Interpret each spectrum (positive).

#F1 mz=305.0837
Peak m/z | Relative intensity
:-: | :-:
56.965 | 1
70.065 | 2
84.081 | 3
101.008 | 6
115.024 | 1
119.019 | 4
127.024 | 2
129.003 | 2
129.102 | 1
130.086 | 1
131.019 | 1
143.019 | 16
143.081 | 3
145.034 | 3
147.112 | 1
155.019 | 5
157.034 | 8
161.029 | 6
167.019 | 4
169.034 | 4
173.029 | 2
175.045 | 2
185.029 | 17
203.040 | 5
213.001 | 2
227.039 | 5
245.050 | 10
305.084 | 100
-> By mass alone: 143.081 C6H11N2O2+, 130.086 C6H12NO2+, 84.081 C5H10N+, 70.065 C4H8N+. Often a marker: 84.081 (lysine or pipecolate immonium); isomers are possible. Observed at 20 s.

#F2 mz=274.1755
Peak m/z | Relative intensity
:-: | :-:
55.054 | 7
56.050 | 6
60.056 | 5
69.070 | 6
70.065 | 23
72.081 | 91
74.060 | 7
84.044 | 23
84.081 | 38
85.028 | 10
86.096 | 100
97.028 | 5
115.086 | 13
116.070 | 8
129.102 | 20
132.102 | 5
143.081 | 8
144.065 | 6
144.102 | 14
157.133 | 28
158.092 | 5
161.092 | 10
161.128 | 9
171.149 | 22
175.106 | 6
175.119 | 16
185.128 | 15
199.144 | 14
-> Tentative composition C12H24N3O4+. (p = 0.80). Observed at 33 s.
Possible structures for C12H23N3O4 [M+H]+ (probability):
- Ile-Ala-Ala, CCC(C)C(N)C(=O)NC(C)C(=O)NC(C)C(=O)O 0.14
- Ala-Ile-Ala, CCC(C)C(NC(=O)C(C)N)C(=O)NC(C)C(=O)O 0.14
- Leu-Ala-Ala, CC(C)CC(N)C(=O)NC(C)C(=O)NC(C)C(=O)O 0.13
- Ala-Ala-Ile, CCC(C)C(NC(=O)C(C)NC(=O)C(C)N)C(=O)O 0.04
- not listed 0.55
Annotated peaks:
- 199.144 = C10H19N2O2+
- 185.128 = C9H17N2O2+
- 175.106 = C7H15N2O3+
- 171.149 = C9H19N2O+
- 161.128 = C7H17N2O2+
- 161.092 = C6H13N2O3+
- 158.092 = C6H12N3O2+
- 157.133 = C8H17N2O+
- 144.102 = C7H14NO2+
- 144.065 = C6H10NO3+
- 143.081 = C6H11N2O2+
- 132.102 = C6H14NO2+
- 129.102 = C6H13N2O+
- 116.070 = C5H10NO2+
- 115.086 = C5H11N2O+
- 97.028 = C5H5O2+
- 86.096 = C5H12N+
- 85.028 = C4H5O2+
- 84.081 = C5H10N+
- 84.044 = C4H6NO+
- 74.060 = C3H8NO+
- 72.081 = C4H10N+
- 70.065 = C4H8N+
- 69.070 = C5H9+
- 56.050 = C3H6N+
- 55.054 = C4H7+

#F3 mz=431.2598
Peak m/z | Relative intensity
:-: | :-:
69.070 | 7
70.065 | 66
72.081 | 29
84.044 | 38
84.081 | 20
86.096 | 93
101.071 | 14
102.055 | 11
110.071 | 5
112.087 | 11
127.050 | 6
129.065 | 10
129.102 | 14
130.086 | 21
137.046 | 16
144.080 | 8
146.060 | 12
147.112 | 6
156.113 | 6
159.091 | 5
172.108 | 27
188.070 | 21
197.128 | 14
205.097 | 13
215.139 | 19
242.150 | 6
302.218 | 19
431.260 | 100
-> Tentative composition C18H35N6O6+. (p = 0.54). Observed at 62 s.
Annotated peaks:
- 431.260 = C18H35N6O6+ precursor
- 302.218 = C13H28N5O3+
- 242.150 = C11H20N3O3+
- 215.139 = C10H19N2O3+
- 205.097 = C11H13N2O2+
- 197.128 = C10H17N2O2+
- 188.070 = C11H10NO2+
- 172.108 = C7H14N3O2+
- 159.091 = C10H11N2+
- 156.113 = C7H14N3O+
- 147.112 = C6H15N2O2+
- 146.060 = C9H8NO+
- 144.080 = C10H10N+
- 137.046 = C5H5N4O+
- 130.086 = C6H12NO2+
- 129.102 = C6H13N2O+
- 129.065 = C5H9N2O2+
- 127.050 = C5H7N2O2+
- 112.087 = C5H10N3+
- 110.071 = C5H8N3+
- 102.055 = C4H8NO2+
- 101.071 = C4H9N2O+
- 86.096 = C5H12N+
- 84.081 = C5H10N+
- 84.044 = C4H6NO+
- 72.081 = C4H10N+
- 70.065 = C4H8N+
- 69.070 = C5H9+

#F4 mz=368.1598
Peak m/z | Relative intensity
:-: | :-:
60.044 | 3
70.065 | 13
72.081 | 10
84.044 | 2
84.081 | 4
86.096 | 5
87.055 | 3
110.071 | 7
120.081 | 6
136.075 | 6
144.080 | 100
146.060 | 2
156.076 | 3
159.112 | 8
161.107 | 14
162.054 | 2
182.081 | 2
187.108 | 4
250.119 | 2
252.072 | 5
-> Tentative composition C15H27N3NaO4S+. Another ion of the same compound would help confirm this. (p = 0.59). Observed at 78 s.
Annotated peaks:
- 161.107 = C10H13N2+
- 159.112 = C7H15N2O2+
- 144.080 = C10H10N+
- 136.075 = C8H10NO+
- 120.081 = C8H10N+
- 110.071 = C5H8N3+
- 86.096 = C5H12N+
- 72.081 = C4H10N+
- 70.065 = C4H8N+

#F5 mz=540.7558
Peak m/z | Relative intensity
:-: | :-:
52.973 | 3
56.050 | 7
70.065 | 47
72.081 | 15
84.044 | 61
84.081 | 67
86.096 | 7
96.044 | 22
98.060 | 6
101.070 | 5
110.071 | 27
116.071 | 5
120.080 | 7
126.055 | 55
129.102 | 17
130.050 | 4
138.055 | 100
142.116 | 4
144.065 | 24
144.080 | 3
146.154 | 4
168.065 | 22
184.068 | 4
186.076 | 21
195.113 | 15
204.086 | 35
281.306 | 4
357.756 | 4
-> By mass alone: 168.065 C8H10NO3+, 144.065 C6H10NO3+, 138.055 C7H8NO2+, 129.102 C6H13N2O+, 126.055 C6H8NO2+, 120.080 C8H10N+, 116.071 C5H10NO2+, 110.071 C5H8N3+, 98.060 C5H8NO+, 96.044 C5H6NO+, 86.096 C5H12N+, 84.081 C5H10N+, 84.044 C4H6NO+, 72.081 C4H10N+, 70.065 C4H8N+, 56.050 C3H6N+. Often a marker: 110.071 (histidine immonium), 84.081 (lysine or pipecolate immonium), 84.044 (glutamate or glutamine fragment); isomers are possible. Observed at 83 s.

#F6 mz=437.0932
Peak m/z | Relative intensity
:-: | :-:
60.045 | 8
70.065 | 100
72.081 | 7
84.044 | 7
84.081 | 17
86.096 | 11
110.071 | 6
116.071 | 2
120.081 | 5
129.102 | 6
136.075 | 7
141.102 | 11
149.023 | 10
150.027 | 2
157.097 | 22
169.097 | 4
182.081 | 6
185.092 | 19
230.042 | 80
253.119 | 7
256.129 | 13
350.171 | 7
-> Tentative formulas, best first: C17H17N4O10+ (score 0.56, explains 91%); C18H21N4O5S2+ (score 0.16, explains 96%). The first would be C17H16N4O10 as [M+H]+. Assuming C17H17N4O10+: assigned ions: 182.081 C9H12NO3+, 149.023 C8H5O3+, 136.075 C8H10NO+, 120.081 C8H10N+, 110.071 C5H8N3+, 84.081 C5H10N+, 84.044 C4H6NO+, 72.081 C4H10N+, 70.065 C4H8N+, 60.045 C2H6NO+. Observed at 95 s.

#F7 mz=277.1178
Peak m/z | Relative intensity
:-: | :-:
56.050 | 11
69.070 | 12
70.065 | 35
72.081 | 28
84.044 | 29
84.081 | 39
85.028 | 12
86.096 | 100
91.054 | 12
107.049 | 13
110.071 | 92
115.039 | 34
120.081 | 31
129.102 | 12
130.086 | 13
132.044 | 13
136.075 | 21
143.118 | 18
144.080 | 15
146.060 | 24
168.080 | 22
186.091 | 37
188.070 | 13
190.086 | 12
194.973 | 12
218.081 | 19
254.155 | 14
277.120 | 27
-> Tentative composition C14H17N2O4+. (p = 0.84). Observed at 101 s.
Annotated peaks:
- 277.120 = C14H17N2O4+ precursor
- 218.081 = C12H12NO3+
- 190.086 = C11H12NO2+
- 188.070 = C11H10NO2+
- 186.091 = C12H12NO+
- 168.080 = C12H10N+
- 146.060 = C9H8NO+
- 144.080 = C10H10N+
- 136.075 = C8H10NO+
- 132.044 = C8H6NO+
- 130.086 = C6H12NO2+
- 129.102 = C6H13N2O+
- 120.081 = C8H10N+
- 115.039 = C5H7O3+
- 107.049 = C7H7O+
- 91.054 = C7H7+
- 86.096 = C5H12N+
- 85.028 = C4H5O2+
- 84.081 = C5H10N+
- 84.044 = C4H6NO+
- 72.081 = C4H10N+
- 70.065 = C4H8N+
- 69.070 = C5H9+
- 56.050 = C3H6N+

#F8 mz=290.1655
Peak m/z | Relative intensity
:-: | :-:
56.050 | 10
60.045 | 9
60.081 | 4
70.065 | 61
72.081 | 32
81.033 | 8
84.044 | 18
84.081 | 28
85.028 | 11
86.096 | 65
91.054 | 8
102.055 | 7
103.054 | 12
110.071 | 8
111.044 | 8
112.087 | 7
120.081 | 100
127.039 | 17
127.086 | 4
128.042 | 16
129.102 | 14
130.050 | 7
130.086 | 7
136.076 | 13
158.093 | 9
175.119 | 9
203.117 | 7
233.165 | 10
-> By mass alone: 129.102 C6H13N2O+, 120.081 C8H10N+, 112.087 C5H10N3+, 110.071 C5H8N3+, 103.054 C8H7+, 91.054 C7H7+, 86.096 C5H12N+, 85.028 C4H5O2+, 84.081 C5H10N+, 84.044 C4H6NO+, 81.033 C5H5O+, 72.081 C4H10N+, 70.065 C4H8N+, 60.045 C2H6NO+, 56.050 C3H6N+. Often a marker: 120.081 (phenylalanine immonium), 86.096 (leucine or isoleucine immonium), 84.081 (lysine or pipecolate immonium); isomers are possible. Observed at 103 s.

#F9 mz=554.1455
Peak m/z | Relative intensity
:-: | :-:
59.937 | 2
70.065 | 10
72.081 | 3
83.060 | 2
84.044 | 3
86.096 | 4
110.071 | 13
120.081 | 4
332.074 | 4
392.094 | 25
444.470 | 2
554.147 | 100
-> Losses from the precursor: C6H10O5 to 392.094. By mass alone: 120.081 C8H10N+, 110.071 C5H8N3+, 86.096 C5H12N+, 84.044 C4H6NO+, 83.060 C4H7N2+, 72.081 C4H10N+, 70.065 C4H8N+. Often a marker: 120.081 (phenylalanine immonium), 110.071 (histidine immonium), 86.096 (leucine or isoleucine immonium); isomers are possible. Tentative formulas, best first: C20H32N3O11S2+ (score 0.09, explains 89%). Observed at 103 s.

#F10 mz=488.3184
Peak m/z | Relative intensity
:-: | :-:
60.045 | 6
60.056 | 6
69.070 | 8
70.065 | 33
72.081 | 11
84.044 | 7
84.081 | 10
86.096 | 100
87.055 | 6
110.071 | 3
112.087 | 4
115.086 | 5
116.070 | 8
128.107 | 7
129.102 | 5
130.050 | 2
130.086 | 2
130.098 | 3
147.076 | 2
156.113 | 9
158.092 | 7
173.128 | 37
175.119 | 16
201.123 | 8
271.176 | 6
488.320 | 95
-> By mass alone: 173.128 C8H17N2O2+, 158.092 C6H12N3O2+, 156.113 C7H14N3O+, 129.102 C6H13N2O+, 128.107 C7H14NO+, 116.070 C5H10NO2+, 87.055 C3H7N2O+, 86.096 C5H12N+, 84.081 C5H10N+, 84.044 C4H6NO+, 72.081 C4H10N+, 70.065 C4H8N+, 69.070 C5H9+, 60.045 C2H6NO+. Often a marker: 86.096 (leucine or isoleucine immonium), 70.065 (proline immonium); isomers are possible. Observed at 122 s.

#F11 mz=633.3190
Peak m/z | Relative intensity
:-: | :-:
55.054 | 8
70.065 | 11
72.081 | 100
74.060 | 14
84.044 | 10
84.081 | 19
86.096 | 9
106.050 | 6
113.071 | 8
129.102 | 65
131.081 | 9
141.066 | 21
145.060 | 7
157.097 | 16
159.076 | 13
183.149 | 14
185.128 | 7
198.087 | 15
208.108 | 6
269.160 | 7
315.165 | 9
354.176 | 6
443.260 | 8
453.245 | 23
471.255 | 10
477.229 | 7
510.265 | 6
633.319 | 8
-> By mass alone: 159.076 C6H11N2O3+, 157.097 C7H13N2O2+, 145.060 C5H9N2O3+, 141.066 C6H9N2O2+, 131.081 C5H11N2O2+, 129.102 C6H13N2O+, 113.071 C5H9N2O+, 106.050 C3H8NO3+, 86.096 C5H12N+, 84.081 C5H10N+, 84.044 C4H6NO+, 74.060 C3H8NO+, 72.081 C4H10N+, 70.065 C4H8N+, 55.054 C4H7+. Often a marker: 84.081 (lysine or pipecolate immonium); isomers are possible. Tentative formulas, best first: C25H45N8O11+ (score 0.49, explains 100%). Observed at 125 s.

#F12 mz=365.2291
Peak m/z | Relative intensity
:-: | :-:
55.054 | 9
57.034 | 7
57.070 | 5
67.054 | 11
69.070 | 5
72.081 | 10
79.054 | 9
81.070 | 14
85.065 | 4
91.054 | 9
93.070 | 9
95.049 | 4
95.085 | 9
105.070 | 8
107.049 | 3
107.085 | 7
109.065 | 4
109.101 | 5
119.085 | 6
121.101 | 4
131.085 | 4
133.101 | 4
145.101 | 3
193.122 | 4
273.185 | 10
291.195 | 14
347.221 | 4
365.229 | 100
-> By mass alone: 145.101 C11H13+, 133.101 C10H13+, 131.085 C10H11+, 121.101 C9H13+, 119.085 C9H11+, 109.101 C8H13+, 109.065 C7H9O+, 107.085 C8H11+, 107.049 C7H7O+, 105.070 C8H9+, 95.085 C7H11+, 95.049 C6H7O+, 93.070 C7H9+, 91.054 C7H7+, 85.065 C5H9O+, 81.070 C6H9+, 79.054 C6H7+, 72.081 C4H10N+, 69.070 C5H9+, 67.054 C5H7+, 57.070 C4H9+, 57.034 C3H5O+, 55.054 C4H7+. Often a marker: 91.054 (benzyl or tropylium); isomers are possible. Observed at 166 s.

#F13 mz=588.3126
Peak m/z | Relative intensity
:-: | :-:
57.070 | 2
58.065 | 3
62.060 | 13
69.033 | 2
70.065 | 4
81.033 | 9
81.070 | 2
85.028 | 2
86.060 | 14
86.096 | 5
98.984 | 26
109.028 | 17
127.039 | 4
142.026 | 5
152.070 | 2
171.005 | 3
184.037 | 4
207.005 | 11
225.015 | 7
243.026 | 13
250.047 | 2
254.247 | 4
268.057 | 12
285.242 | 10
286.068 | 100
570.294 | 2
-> Tentative composition C25H51NO12P+. (p = 0.71). Observed at 168 s.
Annotated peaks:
- 286.068 = C8H17NO8P+
- 285.242 = C17H33O3+
- 268.057 = C8H15NO7P+
- 243.026 = C6H12O8P+
- 225.015 = C6H10O7P+
- 207.005 = C6H8O6P+
- 184.037 = C4H11NO5P+
- 142.026 = C2H9NO4P+
- 127.039 = C6H7O3+
- 109.028 = C6H5O2+
- 98.984 = H4O4P+
- 86.096 = C5H12N+
- 86.060 = C4H8NO+
- 81.033 = C5H5O+
- 70.065 = C4H8N+
- 62.060 = C2H8NO+

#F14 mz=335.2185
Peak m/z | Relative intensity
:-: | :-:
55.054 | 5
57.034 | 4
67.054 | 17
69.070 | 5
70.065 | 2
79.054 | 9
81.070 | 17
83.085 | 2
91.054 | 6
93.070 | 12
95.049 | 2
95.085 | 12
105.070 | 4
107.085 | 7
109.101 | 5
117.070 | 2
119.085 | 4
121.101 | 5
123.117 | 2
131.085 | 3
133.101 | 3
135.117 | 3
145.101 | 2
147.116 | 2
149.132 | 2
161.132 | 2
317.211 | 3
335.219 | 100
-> By mass alone: 149.132 C11H17+, 135.117 C10H15+, 133.101 C10H13+, 131.085 C10H11+, 123.117 C9H15+, 121.101 C9H13+, 119.085 C9H11+, 117.070 C9H9+, 109.101 C8H13+, 107.085 C8H11+, 105.070 C8H9+, 95.085 C7H11+, 95.049 C6H7O+, 93.070 C7H9+, 91.054 C7H7+, 83.085 C6H11+, 81.070 C6H9+, 79.054 C6H7+, 70.065 C4H8N+, 69.070 C5H9+, 67.054 C5H7+, 57.034 C3H5O+, 55.054 C4H7+. Often a marker: 91.054 (benzyl or tropylium); isomers are possible. Observed at 170 s.

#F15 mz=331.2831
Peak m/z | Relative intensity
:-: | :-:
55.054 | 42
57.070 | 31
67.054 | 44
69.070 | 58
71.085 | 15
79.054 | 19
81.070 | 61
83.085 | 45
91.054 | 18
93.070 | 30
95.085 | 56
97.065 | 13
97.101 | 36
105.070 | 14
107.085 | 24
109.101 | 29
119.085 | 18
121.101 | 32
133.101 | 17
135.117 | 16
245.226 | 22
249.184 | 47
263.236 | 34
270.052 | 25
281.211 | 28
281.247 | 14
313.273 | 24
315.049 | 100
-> The ion is C19H39O4+. Likely class: Fatty Acyls. (p = 1.00). Observed at 177 s.
Annotated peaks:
- 313.273 = C19H37O3+
- 281.247 = C18H33O2+
- 263.236 = C18H31O+
- 245.226 = C18H29+
- 135.117 = C10H15+
- 133.101 = C10H13+
- 121.101 = C9H13+
- 119.085 = C9H11+
- 109.101 = C8H13+
- 107.085 = C8H11+
- 105.070 = C8H9+
- 97.101 = C7H13+
- 97.065 = C6H9O+
- 95.085 = C7H11+
- 93.070 = C7H9+
- 91.054 = C7H7+
- 83.085 = C6H11+
- 81.070 = C6H9+
- 79.054 = C6H7+
- 71.085 = C5H11+
- 69.070 = C5H9+
- 67.054 = C5H7+
- 57.070 = C4H9+
- 55.054 = C4H7+

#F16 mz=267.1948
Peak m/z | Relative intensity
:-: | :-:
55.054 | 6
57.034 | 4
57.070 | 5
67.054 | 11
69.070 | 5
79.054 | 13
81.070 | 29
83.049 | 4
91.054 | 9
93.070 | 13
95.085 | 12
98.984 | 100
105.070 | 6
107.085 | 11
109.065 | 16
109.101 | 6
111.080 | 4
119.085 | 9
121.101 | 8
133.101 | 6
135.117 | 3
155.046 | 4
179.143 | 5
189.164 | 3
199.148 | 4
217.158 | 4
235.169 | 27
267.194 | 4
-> The ion is C16H27O3+. (p = 0.99). Observed at 181 s.
Annotated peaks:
- 267.194 = C16H27O3+ precursor
- 235.169 = C15H23O2+
- 217.158 = C15H21O+
- 199.148 = C15H19+
- 179.143 = C12H19O+
- 133.101 = C10H13+
- 121.101 = C9H13+
- 119.085 = C9H11+
- 109.101 = C8H13+
- 109.065 = C7H9O+
- 107.085 = C8H11+
- 105.070 = C8H9+
- 95.085 = C7H11+
- 93.070 = C7H9+
- 91.054 = C7H7+
- 83.049 = C5H7O+
- 81.070 = C6H9+
- 79.054 = C6H7+
- 69.070 = C5H9+
- 67.054 = C5H7+
- 57.070 = C4H9+
- 55.054 = C4H7+

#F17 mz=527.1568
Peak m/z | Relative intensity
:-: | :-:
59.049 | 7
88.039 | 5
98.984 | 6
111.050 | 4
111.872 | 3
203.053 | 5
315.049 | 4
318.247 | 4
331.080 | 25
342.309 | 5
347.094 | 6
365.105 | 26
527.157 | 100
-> Ion C18H32NaO16+, likely [M+Na]+ of C18H32O16; structure open. (p = 0.80). Observed at 244 s.
Annotated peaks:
- 527.157 = C18H32NaO16+ precursor
- 365.105 = C12H22NaO11+
- 347.094 = C12H20NaO10+
- 203.053 = C6H12NaO6+
- 59.049 = C3H7O+

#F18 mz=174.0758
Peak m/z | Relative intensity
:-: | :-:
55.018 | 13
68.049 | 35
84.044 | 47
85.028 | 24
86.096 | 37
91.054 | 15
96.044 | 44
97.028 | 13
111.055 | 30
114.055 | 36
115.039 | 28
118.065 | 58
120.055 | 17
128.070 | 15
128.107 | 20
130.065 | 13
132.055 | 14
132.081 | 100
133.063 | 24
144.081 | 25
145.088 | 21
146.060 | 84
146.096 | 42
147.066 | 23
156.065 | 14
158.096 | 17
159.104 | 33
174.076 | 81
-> The ion is C7H12NO4+. Observed at 248 s.

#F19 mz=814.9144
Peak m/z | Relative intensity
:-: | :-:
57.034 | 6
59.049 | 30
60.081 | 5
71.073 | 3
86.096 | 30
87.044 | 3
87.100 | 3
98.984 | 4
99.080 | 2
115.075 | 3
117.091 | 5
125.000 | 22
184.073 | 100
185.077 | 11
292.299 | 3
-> By mass alone: 86.096 C5H12N+, 60.081 C3H10N+, 59.049 C3H7O+, 57.034 C3H5O+. Observed at 250 s.

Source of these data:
Source: Mus musculus
Mass spectrometer: Q Exactive
Material: stomach tissue
Method: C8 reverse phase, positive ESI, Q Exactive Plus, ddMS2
Project: Mice GIMap Stomach Positive
